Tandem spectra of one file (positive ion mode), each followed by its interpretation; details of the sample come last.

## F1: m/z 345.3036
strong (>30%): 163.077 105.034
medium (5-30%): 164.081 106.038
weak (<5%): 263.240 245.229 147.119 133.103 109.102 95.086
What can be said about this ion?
Ion formula probably C20H41O4+. Some main peaks are unassigned, so the spectrum may be mixed. Observed at 410 s.

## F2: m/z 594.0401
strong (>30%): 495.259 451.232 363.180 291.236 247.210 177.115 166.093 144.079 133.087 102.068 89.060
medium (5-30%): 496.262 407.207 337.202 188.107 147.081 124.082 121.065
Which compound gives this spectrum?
By mass alone: 89.060 C4H9O2+. No formula scored well. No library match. Observed at 413 s.

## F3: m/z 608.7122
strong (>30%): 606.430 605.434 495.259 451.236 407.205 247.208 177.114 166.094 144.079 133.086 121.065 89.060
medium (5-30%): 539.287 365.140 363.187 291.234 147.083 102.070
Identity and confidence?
By mass alone: 89.060 C4H9O2+. No formula scored well. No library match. Observed at 414 s.

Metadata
Organism or sample type: Homo sapiens
Mass spectrometer: maXis
Preparation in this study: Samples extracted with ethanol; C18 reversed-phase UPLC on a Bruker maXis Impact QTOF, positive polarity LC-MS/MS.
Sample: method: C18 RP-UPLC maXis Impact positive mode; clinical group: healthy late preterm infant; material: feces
